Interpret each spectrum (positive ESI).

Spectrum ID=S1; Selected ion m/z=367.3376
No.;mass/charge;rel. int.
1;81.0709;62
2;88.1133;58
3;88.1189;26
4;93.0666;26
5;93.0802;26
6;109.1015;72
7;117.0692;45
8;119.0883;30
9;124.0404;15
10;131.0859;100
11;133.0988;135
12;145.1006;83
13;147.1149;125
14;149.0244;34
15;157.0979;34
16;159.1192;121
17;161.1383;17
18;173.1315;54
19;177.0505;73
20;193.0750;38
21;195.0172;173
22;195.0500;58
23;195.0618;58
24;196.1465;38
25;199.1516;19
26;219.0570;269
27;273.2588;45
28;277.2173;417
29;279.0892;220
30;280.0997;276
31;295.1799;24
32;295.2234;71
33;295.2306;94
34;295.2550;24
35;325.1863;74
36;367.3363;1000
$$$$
Small ions: 145.1006 C11H13+, 131.0859 C10H11+, 117.0692 C9H9+, 109.1015 C8H13+, 81.0709 C6H9+. No formula scored well. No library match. Observed at 9.6 min.

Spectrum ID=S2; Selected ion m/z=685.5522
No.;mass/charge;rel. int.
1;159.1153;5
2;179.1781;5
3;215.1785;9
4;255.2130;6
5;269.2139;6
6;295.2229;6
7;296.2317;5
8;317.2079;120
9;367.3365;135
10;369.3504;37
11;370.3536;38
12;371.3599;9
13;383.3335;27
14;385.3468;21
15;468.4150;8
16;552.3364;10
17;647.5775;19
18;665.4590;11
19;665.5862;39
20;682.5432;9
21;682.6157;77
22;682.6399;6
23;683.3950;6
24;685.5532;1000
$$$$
Likely formula C45H74O3 ([M+Na]+, ion C45H74NaO3+). This scan alone may not settle the call. Confidence 0.76. Observed at 9.6 min.
Peaks: 685.5532 = precursor | 385.3468 = C27H45O+ | 383.3335 = C27H43O+ | 367.3365 = C27H43+ | 317.2079 = C18H30NaO3+ | 295.2229 = C16H32NaO3+

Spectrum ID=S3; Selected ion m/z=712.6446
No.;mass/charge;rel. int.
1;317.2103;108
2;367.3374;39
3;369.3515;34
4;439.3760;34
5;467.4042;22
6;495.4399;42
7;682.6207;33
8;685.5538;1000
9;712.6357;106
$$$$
Best ion formula, uncertain: C43H86NO6+. This scan alone may not settle the call. Some main peaks are unassigned, so the spectrum may be mixed. Observed at 9.6 min.

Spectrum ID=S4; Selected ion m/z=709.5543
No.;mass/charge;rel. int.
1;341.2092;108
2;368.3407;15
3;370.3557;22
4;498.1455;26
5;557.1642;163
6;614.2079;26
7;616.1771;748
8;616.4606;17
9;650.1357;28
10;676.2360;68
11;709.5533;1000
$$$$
Best ion formula, uncertain: C47H74NaO3+. This scan alone may not settle the call. Observed at 9.6 min.

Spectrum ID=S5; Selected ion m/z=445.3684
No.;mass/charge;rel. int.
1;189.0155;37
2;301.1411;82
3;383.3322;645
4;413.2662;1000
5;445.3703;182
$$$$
Best ion formula, uncertain: C29H49O3+. This scan alone may not settle the call. Some main peaks are unassigned, so the spectrum may be mixed. Observed at 9.6 min.

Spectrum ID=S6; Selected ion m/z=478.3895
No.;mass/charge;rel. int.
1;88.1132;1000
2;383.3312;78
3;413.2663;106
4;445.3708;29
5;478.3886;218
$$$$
Best ion formula, uncertain: C29H52NO4+. This scan alone may not settle the call. Observed at 9.6 min.

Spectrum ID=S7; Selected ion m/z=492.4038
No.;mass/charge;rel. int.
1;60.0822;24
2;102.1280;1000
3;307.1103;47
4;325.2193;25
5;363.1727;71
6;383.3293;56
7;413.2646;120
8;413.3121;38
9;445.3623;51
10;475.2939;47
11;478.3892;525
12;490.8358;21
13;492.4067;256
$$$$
Best ion formula, uncertain: C30H54NO4+. Confidence 0.50. Observed at 9.6 min.
Peaks: 492.4067 = precursor | 478.3892 = C29H52NO4+ (loss of CH2) | 383.3293 = C27H43O+ | 102.1280 = C6H16N+

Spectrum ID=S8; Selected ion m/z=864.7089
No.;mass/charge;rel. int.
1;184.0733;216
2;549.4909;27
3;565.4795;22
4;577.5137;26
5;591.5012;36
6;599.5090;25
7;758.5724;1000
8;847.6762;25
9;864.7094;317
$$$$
Best ion formula, uncertain: C55H94NO6+. This scan alone may not settle the call. Some main peaks are unassigned, so the spectrum may be mixed. Observed at 9.6 min.

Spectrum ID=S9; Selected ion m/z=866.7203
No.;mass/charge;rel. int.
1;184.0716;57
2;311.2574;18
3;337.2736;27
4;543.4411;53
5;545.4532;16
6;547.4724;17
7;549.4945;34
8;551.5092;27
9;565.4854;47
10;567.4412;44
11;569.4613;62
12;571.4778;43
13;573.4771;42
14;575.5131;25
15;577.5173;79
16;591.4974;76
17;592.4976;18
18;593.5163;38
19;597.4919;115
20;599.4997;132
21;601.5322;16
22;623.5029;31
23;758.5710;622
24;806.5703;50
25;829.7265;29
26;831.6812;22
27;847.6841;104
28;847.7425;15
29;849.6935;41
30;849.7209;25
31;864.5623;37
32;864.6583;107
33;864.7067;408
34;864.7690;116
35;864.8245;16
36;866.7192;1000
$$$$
Best ion formula, uncertain: C55H96NO6+. Observed at 9.7 min.

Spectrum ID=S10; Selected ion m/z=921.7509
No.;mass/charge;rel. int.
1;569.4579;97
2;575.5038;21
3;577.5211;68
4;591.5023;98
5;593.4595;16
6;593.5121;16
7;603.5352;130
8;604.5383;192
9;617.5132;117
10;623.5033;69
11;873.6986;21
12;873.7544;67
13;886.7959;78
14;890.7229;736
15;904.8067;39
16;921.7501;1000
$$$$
Best ion formula, uncertain: C57H102NaO7+. Another ion of the same compound would help confirm this. Observed at 9.7 min.

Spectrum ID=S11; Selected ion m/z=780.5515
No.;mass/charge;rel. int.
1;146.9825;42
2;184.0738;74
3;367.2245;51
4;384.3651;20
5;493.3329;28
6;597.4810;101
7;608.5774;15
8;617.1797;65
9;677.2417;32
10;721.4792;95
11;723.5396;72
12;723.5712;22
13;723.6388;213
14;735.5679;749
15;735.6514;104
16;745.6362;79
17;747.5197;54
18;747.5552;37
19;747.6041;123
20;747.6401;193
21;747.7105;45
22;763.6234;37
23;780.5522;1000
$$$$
Best ion formula, uncertain: C42H80NNaO8P+. Observed at 9.7 min.

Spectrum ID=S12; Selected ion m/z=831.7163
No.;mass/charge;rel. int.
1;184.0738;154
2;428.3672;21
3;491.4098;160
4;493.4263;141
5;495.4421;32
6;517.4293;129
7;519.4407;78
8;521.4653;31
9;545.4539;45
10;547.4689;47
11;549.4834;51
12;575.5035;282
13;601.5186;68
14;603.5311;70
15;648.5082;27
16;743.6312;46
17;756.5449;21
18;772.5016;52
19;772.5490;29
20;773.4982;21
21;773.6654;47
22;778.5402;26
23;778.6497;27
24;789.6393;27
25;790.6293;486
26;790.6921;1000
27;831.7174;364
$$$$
Best ion formula, uncertain: C51H95N2O6+. Another ion of the same compound would help confirm this. Confidence 0.67. Observed at 9.7 min.
Peaks: 831.7174 = precursor | 790.6921 = C49H92NO6+ (loss of C2H3N) | 773.6654 = C49H89O6+ (loss of C2H6N2) | 743.6312 = C46H83N2O5+ (loss of C5H12O) | 603.5311 = C34H71N2O6+ | 575.5035 = C37H67O4+ | 549.4834 = C30H65N2O6+ | 547.4689 = C30H63N2O6+ | 519.4407 = C33H59O4+ | 493.4263 = C31H57O4+ | 491.4098 = C31H55O4+ | 184.0738 = C9H12O4+•

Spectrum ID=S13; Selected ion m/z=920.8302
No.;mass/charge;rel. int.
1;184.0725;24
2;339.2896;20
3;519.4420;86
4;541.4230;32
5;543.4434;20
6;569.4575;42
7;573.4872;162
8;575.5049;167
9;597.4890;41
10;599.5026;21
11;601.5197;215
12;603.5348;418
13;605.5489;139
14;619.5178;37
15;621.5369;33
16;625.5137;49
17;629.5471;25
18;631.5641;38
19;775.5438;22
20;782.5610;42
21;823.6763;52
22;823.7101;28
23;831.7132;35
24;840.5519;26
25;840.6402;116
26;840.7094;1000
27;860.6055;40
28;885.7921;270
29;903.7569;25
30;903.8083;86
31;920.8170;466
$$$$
The ion is C57H110NO7+. Observed at 9.7 min.

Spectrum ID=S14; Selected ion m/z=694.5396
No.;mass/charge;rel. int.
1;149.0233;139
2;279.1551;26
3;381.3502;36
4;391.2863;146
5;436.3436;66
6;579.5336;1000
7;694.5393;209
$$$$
The ion is C37H77NO8P+. This scan alone may not settle the call. Observed at 9.8 min.

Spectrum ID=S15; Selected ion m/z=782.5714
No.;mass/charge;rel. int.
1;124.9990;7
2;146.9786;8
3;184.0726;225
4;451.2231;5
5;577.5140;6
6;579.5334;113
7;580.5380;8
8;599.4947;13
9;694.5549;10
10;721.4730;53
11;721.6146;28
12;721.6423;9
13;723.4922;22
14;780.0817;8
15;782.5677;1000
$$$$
Probably PC 36:4, C44H80NO8P, as [M+H]+. Confidence 0.88. Observed at 9.8 min.
Peaks: 782.5677 = precursor | 723.4922 = C41H72O8P+ (loss of C3H9N) | 694.5549 = C41H77NO5P+ (loss of C3H4O3) | 579.5334 = C37H71O4+ | 184.0726 = C5H15NO4P+

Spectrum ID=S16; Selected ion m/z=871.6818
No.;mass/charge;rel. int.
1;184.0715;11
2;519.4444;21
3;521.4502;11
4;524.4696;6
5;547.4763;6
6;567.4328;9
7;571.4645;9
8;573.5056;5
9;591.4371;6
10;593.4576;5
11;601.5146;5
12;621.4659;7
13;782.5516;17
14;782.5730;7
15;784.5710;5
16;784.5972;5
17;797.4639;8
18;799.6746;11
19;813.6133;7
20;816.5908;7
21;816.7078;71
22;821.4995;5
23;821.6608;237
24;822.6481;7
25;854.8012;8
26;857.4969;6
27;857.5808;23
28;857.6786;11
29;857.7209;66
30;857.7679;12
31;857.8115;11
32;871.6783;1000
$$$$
Best ion formula, uncertain: C55H92NaO6+. Observed at 9.8 min.
Peaks: 871.6783 = precursor | 821.6608 = C51H90NaO6+ (loss of C4H2) | 519.4444 = C33H59O4+

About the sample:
Organism: Mus musculus
Time: 10 months
Material: plasma
Treatment: maternal Western high-fat diet, no BPA
Data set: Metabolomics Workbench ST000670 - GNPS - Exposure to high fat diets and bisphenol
